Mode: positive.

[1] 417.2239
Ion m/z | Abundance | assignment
67.055 | 2 | C5H7+
79.055 | 4 | C6H7+
81.034 | 3 | C5H5O+
81.070 | 2 | C6H9+
83.049 | 2 | C5H7O+
91.054 | 3 | C7H7+
93.070 | 3 | C7H9+
107.086 | 2 | C8H11+
109.065 | 4 | C7H9O+
118.845 | 2 | 
133.065 | 3 | C9H9O+
137.060 | 2 | C8H9O2+
145.066 | 2 | 
168.013 | 2 | 
280.281 | 2 | 
399.217 | 3 | 
417.226 | 100 | C22H34NaO6+ precursor
Tentative composition C22H34NaO6+. Confidence 0.67. RT 262 s.

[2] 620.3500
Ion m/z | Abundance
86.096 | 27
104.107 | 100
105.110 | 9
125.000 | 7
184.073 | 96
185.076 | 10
Low-mass fragments fit 104.107 C5H14NO+, 86.096 C5H12N+. Commonly read as 104.107 (choline), though other structures fit. Ranked ion formulas (unconfirmed): C30H51N3NaO9+ (score 0.10, explains 82%). RT 252 s.

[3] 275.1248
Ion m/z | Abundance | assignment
67.054 | 6 | C5H7+
81.070 | 5 | C6H9+
105.070 | 25 | C8H9+
107.049 | 6 | C7H7O+
109.065 | 5 | C7H9O+
115.968 | 5 | 
119.085 | 17 | C9H11+
121.101 | 5 | C9H13+
131.086 | 17 | C10H11+
133.064 | 7 | C9H9O+
133.101 | 17 | C10H13+
147.117 | 9 | C11H15+
169.100 | 5 | C13H13+
187.111 | 6 | C13H15O+ (loss of CH5NaO3)
191.143 | 5 | C13H19O+ (loss of CHNaO3)
257.116 | 9 | 
257.190 | 10 | 
275.125 | 100 | C14H20NaO4+ precursor
Tentative composition C14H20NaO4+. A better scan would help confirm this. Confidence 0.83. RT 258 s.

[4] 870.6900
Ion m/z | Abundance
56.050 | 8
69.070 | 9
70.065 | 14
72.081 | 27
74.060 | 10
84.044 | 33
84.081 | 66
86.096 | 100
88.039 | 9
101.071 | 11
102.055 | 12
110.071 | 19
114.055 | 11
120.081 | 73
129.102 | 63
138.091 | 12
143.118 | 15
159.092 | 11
Low-mass fragments fit 159.092 C10H11N2+, 143.118 C7H15N2O+, 138.091 C8H12NO+, 129.102 C6H13N2O+, 120.081 C8H10N+, 114.055 C5H8NO2+, 110.071 C5H8N3+, 102.055 C4H8NO2+, 101.071 C4H9N2O+, 88.039 C3H6NO2+, 86.096 C5H12N+, 84.081 C5H10N+, 84.044 C4H6NO+, 74.060 C3H8NO+, 72.081 C4H10N+, 70.065 C4H8N+, 69.070 C5H9+, 56.050 C3H6N+. Commonly read as 120.081 (phenylalanine immonium), 110.071 (histidine immonium), 86.096 (leucine or isoleucine immonium), though other structures fit. RT 255 s.

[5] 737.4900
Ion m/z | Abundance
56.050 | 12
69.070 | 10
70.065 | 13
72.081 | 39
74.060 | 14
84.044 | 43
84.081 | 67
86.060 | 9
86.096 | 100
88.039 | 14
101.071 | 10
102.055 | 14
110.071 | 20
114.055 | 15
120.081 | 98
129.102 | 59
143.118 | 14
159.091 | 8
Low-mass fragments fit 159.091 C10H11N2+, 143.118 C7H15N2O+, 129.102 C6H13N2O+, 120.081 C8H10N+, 114.055 C5H8NO2+, 110.071 C5H8N3+, 102.055 C4H8NO2+, 101.071 C4H9N2O+, 88.039 C3H6NO2+, 86.096 C5H12N+, 86.060 C4H8NO+, 84.081 C5H10N+, 84.044 C4H6NO+, 74.060 C3H8NO+, 72.081 C4H10N+, 70.065 C4H8N+, 69.070 C5H9+, 56.050 C3H6N+. Commonly read as 120.081 (phenylalanine immonium), 110.071 (histidine immonium), 84.081 (lysine or pipecolate immonium), though other structures fit. RT 254 s.

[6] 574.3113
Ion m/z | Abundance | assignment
62.060 | 4 | C2H8NO+
79.054 | 4 | C6H7+
86.096 | 21 | C5H12N+
104.107 | 100 | C5H14NO+
146.981 | 6 | C2H5NaO4P+
184.073 | 5 | 
391.244 | 19 | C21H36NaO5+
515.237 | 24 | C23H41NaO9P+ (loss of C3H9N)
A weak lead: LPC 18:2;O2, C26H50NO9P, [M+Na]+. Confidence 0.77. RT 260 s.

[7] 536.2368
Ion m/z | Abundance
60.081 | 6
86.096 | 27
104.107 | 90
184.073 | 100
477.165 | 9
Ranked ion formulas (unconfirmed): C25H40NNaO8P+ (score 0.79, explains 77%). The first would be C25H40NO8P as [M+Na]+. Under C25H40NNaO8P+: main product ions: 477.165 C22H31NaO8P+, 104.107 C5H14NO+, 86.096 C5H12N+, 60.081 C3H10N+. RT 262 s.

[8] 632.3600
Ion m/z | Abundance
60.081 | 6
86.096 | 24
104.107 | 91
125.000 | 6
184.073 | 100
Low-mass fragments fit 104.107 C5H14NO+, 86.096 C5H12N+, 60.081 C3H10N+. Commonly read as 104.107 (choline), though other structures fit. Ranked ion formulas (unconfirmed): C29H55NNaO12+ (score 0.22, explains 91%). RT 261 s.

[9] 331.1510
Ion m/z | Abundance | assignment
67.055 | 9 | C5H7+
71.086 | 9 | C5H11+
79.054 | 9 | C6H7+
81.070 | 10 | C6H9+
91.054 | 5 | C7H7+
93.070 | 5 | C7H9+
95.086 | 4 | C7H11+
99.080 | 5 | C6H11O+
109.065 | 4 | C7H9O+
109.101 | 9 | C8H13+
129.070 | 4 | C10H9+
131.085 | 4 | C10H11+
149.132 | 5 | C11H17+
155.106 | 5 | C9H15O2+
195.138 | 9 | C12H19O2+
215.108 | 5 | 
313.178 | 8 | 
331.151 | 100 | C17H24NaO5+ precursor
Tentative composition C17H24NaO5+. Confidence 0.56. RT 262 s.
Chance of each structure for C17H24O5 [M+Na]+: 0.11 Cinnamodial, CC(=O)OC1C=C(C=O)C(O)(C=O)C2(C)CCCC(C)(C)C12; 0.89 none of these

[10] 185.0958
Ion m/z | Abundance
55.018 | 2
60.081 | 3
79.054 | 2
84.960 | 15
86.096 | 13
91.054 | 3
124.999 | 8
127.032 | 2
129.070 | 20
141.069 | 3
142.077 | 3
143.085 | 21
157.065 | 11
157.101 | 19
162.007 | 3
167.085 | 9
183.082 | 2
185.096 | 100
Neutral losses: H2O to 167.085, CO to 157.101, C2H4 to 157.065, C2H2O to 143.085. Low-mass fragments fit 157.101 C12H13+, 143.085 C11H11+, 141.069 C11H9+, 129.070 C10H9+, 91.054 C7H7+, 79.054 C6H7+, 60.081 C3H10N+, 55.018 C3H3O+. RT 257 s.

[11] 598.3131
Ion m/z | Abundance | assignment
60.081 | 6 | C3H10N+
86.096 | 28 | C5H12N+
104.107 | 74 | C5H14NO+
125.000 | 8 | C2H6O4P+
184.073 | 100 | C5H15NO4P+
Tentative composition C30H49NO9P+. This ion alone may not settle the call. Confidence 0.82. RT 258 s.

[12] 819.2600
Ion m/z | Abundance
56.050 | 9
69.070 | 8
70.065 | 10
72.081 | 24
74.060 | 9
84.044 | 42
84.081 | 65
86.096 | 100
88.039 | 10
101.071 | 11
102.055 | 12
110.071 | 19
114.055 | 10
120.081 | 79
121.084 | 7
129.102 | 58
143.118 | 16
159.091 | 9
Low-mass fragments fit 159.091 C10H11N2+, 143.118 C7H15N2O+, 129.102 C6H13N2O+, 120.081 C8H10N+, 114.055 C5H8NO2+, 110.071 C5H8N3+, 102.055 C4H8NO2+, 101.071 C4H9N2O+, 88.039 C3H6NO2+, 86.096 C5H12N+, 84.081 C5H10N+, 84.044 C4H6NO+, 74.060 C3H8NO+, 72.081 C4H10N+, 70.065 C4H8N+, 69.070 C5H9+, 56.050 C3H6N+. Commonly read as 120.081 (phenylalanine immonium), 110.071 (histidine immonium), 86.096 (leucine or isoleucine immonium), though other structures fit. RT 256 s.

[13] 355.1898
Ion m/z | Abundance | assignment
57.034 | 26 | C3H5O+
67.054 | 26 | C5H7+
79.054 | 29 | C6H7+
81.070 | 37 | C6H9+
91.054 | 30 | C7H7+
93.070 | 30 | C7H9+
105.070 | 38 | C8H9+
107.049 | 30 | C7H7O+
109.065 | 15 | C7H9O+
133.065 | 34 | C9H9O+
135.080 | 25 | C9H11O+
145.101 | 25 | C11H13+
147.080 | 32 | C10H11O+
159.080 | 26 | C11H11O+
171.116 | 25 | C13H15+
294.241 | 60 | 
337.179 | 46 | C22H25O3+ (loss of H2O)
355.190 | 100 | C22H27O4+ precursor
Composition C22H27O4+; not identified further. Confidence 0.94. RT 261 s.

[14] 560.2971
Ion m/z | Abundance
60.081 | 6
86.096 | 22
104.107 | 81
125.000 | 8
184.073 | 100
Ranked ion formulas (unconfirmed): C27H47NO9P+ (score 0.83, explains 87%); C32H43NNaO6+ (score 0.13, explains 87%). The first would be C27H46NO9P as [M+H]+. Under C27H47NO9P+: fragment formulas: 184.073 C5H15NO4P+, 125.000 C2H6O4P+, 104.107 C5H14NO+, 86.096 C5H12N+, 60.081 C3H10N+. RT 252 s.

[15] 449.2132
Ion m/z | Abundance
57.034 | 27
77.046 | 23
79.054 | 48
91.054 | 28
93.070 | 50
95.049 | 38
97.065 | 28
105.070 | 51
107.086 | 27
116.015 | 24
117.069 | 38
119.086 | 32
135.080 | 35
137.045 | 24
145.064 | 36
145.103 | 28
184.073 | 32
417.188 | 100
Neutral losses: CH4O to 417.188. Low-mass fragments fit 137.045 C5H5N4O+, 135.080 C9H11O+, 119.086 C9H11+, 117.069 C9H9+, 107.086 C8H11+, 105.070 C8H9+, 97.065 C6H9O+, 95.049 C6H7O+, 93.070 C7H9+, 91.054 C7H7+, 79.054 C6H7+, 57.034 C3H5O+. Commonly read as 91.054 (benzyl or tropylium), though other structures fit. Ranked ion formulas (unconfirmed): C20H29N6O6+ (score 0.20, explains 83%). RT 260 s.

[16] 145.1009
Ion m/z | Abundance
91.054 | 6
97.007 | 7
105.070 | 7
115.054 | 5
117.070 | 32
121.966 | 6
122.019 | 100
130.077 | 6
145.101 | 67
Composition C11H13+; not identified further. RT 256 s.

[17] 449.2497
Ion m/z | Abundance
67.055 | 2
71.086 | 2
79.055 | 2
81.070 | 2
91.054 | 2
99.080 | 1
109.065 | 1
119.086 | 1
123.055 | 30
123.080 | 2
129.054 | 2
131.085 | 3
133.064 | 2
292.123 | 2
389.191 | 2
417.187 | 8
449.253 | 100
Low-mass fragments fit 131.085 C10H11+, 123.055 C6H7N2O+, 91.054 C7H7+, 81.070 C6H9+, 79.055 C6H7+, 71.086 C5H11+, 67.055 C5H7+. RT 262 s.

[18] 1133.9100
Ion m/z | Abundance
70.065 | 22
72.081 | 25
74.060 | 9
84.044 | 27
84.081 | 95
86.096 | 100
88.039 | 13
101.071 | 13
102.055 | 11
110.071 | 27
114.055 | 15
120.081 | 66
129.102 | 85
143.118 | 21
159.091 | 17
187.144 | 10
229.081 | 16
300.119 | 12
Low-mass fragments fit 159.091 C10H11N2+, 143.118 C7H15N2O+, 129.102 C6H13N2O+, 120.081 C8H10N+, 114.055 C5H8NO2+, 110.071 C5H8N3+, 102.055 C4H8NO2+, 101.071 C4H9N2O+, 88.039 C3H6NO2+, 86.096 C5H12N+, 84.081 C5H10N+, 84.044 C4H6NO+, 74.060 C3H8NO+, 72.081 C4H10N+, 70.065 C4H8N+. Commonly read as 159.091 (tryptophan immonium), 120.081 (phenylalanine immonium), 110.071 (histidine immonium), though other structures fit. RT 255 s.

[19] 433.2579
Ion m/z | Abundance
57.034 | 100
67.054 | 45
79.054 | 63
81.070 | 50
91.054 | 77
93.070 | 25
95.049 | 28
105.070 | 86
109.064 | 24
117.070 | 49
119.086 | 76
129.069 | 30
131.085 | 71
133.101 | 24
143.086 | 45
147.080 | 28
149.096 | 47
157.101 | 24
Low-mass fragments fit 157.101 C12H13+, 149.096 C10H13O+, 143.086 C11H11+, 133.101 C10H13+, 131.085 C10H11+, 129.069 C10H9+, 119.086 C9H11+, 117.070 C9H9+, 109.064 C7H9O+, 105.070 C8H9+, 95.049 C6H7O+, 93.070 C7H9+, 91.054 C7H7+, 81.070 C6H9+, 79.054 C6H7+, 67.054 C5H7+, 57.034 C3H5O+. Commonly read as 91.054 (benzyl or tropylium), though other structures fit. RT 261 s.

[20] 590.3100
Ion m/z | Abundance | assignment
67.054 | 5 | C5H7+
79.054 | 5 | C6H7+
86.096 | 24 | C5H12N+
104.107 | 100 | C5H14NO+
105.070 | 6 | C8H9+
125.000 | 5 | C2H6O4P+
155.010 | 9 | C3H8O5P+
184.073 | 86 | C5H15NO4P+
198.052 | 9 | C5H13NO5P+
531.230 | 7 | 
Tentative composition C28H49NO10P+. A better scan would help confirm this. Confidence 0.73. RT 253 s.
Chance of each structure for C28H50NO11P [M+H-H2O]+: 0.22 2-(prostaglandin G2)-glycero-3-phosphocholine, CCCCCC(C=CC1C2CC(OO2)C1CC=CCCCC(=O)OC(CO)COP(=O)([O-])OCC[N+](C)(C)C)OO; 0.78 none of these

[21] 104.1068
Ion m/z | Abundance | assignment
58.065 | 2 | C3H8N+ (loss of C2H6O)
60.081 | 18 | C3H10N+ (loss of C2H4O)
60.987 | 1 | 
78.997 | 2 | 
79.054 | 3 | 
97.007 | 8 | 
104.107 | 100 | C5H14NO+ precursor
[M]+ of C5H14NO; best candidate, uncertain: Choline, C[N+](C)(C)CCO. Likely class: Organonitrogen compounds. Confidence 0.58. RT 263 s.
Chance of each structure for C5H14NO [M]+: 0.58 Choline, C[N+](C)(C)CCO; 0.42 none of these

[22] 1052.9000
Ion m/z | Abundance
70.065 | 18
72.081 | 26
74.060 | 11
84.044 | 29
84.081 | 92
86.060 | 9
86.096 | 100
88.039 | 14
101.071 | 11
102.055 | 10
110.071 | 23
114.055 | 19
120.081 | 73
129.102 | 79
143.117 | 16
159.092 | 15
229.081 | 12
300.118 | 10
Low-mass fragments fit 159.092 C10H11N2+, 143.117 C7H15N2O+, 129.102 C6H13N2O+, 120.081 C8H10N+, 114.055 C5H8NO2+, 110.071 C5H8N3+, 102.055 C4H8NO2+, 101.071 C4H9N2O+, 88.039 C3H6NO2+, 86.096 C5H12N+, 86.060 C4H8NO+, 84.081 C5H10N+, 84.044 C4H6NO+, 74.060 C3H8NO+, 72.081 C4H10N+, 70.065 C4H8N+. Commonly read as 120.081 (phenylalanine immonium), 110.071 (histidine immonium), 86.096 (leucine or isoleucine immonium), though other structures fit. RT 256 s.

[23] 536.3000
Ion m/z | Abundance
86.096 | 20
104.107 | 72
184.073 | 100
Ranked ion formulas (unconfirmed): C32H42NO6+ (score 0.59, explains 67%). Under C32H42NO6+: assigned ions: 104.107 C5H14NO+, 86.096 C5H12N+. RT 251 s.

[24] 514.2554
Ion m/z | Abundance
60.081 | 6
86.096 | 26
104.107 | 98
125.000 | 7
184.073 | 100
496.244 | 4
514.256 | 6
Ranked ion formulas (unconfirmed): C25H41NO8P+ (score 0.87, explains 90%); C30H37NNaO5+ (score 0.08, explains 90%). The first would be C25H40NO8P as [M+H]+. Under C25H41NO8P+: assigned ions: 496.244 C25H39NO7P+, 184.073 C5H15NO4P+, 125.000 C2H6O4P+, 104.107 C5H14NO+, 86.096 C5H12N+, 60.081 C3H10N+. RT 261 s.

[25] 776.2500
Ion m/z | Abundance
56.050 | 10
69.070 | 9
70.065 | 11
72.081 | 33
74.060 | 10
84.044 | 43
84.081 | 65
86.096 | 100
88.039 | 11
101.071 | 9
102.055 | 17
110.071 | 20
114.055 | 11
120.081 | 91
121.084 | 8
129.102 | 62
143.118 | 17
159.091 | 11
Low-mass fragments fit 159.091 C10H11N2+, 143.118 C7H15N2O+, 129.102 C6H13N2O+, 120.081 C8H10N+, 114.055 C5H8NO2+, 110.071 C5H8N3+, 102.055 C4H8NO2+, 101.071 C4H9N2O+, 88.039 C3H6NO2+, 86.096 C5H12N+, 84.081 C5H10N+, 84.044 C4H6NO+, 74.060 C3H8NO+, 72.081 C4H10N+, 70.065 C4H8N+, 69.070 C5H9+, 56.050 C3H6N+. Commonly read as 120.081 (phenylalanine immonium), 110.071 (histidine immonium), 86.096 (leucine or isoleucine immonium), though other structures fit. RT 259 s.

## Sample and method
Organism: Mus musculus
MS platform: Q Exactive
Preparation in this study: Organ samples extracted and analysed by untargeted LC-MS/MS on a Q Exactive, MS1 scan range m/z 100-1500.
Material: heart
Sex: female
Study: ABX 3D Mouse Plates 22-28
